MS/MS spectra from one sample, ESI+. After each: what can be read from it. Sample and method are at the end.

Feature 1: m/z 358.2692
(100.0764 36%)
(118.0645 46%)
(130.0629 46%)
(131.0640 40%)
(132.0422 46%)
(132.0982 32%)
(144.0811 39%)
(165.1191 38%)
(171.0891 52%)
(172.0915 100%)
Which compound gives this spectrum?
Fragments with one fitting formula: 144.0811 C10H10N+, 118.0645 C8H8N+, 100.0764 C5H10NO+. Formula: undetermined. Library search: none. Eluted at 492 s.

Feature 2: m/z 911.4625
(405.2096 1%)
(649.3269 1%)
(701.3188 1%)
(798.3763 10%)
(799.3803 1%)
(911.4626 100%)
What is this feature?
[M+Na]+ of C46H64N8O10; a weak lead is CCC(C)C(NC(=O)C1CCCN1C(=O)CNC(=O)C1CCCN1C(=O)C(Cc1ccccc1)NC(=O)C1CCCN1C(=O)C(Cc1ccc(O)cc1)NC(=O)C(N)C(C)C)C(=O)O or something close to it. Another ion of the same compound would help confirm this. Confidence 0.51. Eluted at 530 s.

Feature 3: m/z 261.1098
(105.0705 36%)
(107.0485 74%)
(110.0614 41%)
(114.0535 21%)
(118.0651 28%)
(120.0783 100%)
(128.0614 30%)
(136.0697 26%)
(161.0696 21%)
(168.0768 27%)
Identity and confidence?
Fragments with one fitting formula: 118.0651 C8H8N+, 105.0705 C8H9+. Formula: undetermined. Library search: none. Eluted at 651 s.

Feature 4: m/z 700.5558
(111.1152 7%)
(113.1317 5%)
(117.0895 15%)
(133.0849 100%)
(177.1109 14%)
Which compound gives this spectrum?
[M+NH4]+ of C36H74O11; a weak lead is CCCCCCCCCCCCCCCCOCCOCCOCCOCCOCCOCCOCCOCCOCCOCCO or something close to it. Confidence 0.52. Eluted at 1333 s.
Candidates for C36H74O11 [M+NH4]+, with the chance of each: CCCCCCCCCCCCCCCCOCCOCCOCCOCCOCCOCCOCCOCCOCCOCCO: 31% | something else: 69%
Assigned peaks: 177.1109: C8H17O4+ | 133.0849: C6H13O3+ | 117.0895: C6H13O2+ | 113.1317: C8H17+ | 111.1152: C8H15+

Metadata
Study organism: Environmental
MS platform: Agilent 6545 LC/Q-TOF
Medium: GAM medium
Dataset: Drug metabolism by the human gut microbiome
Keywords: Human microbiome, drug metabolism
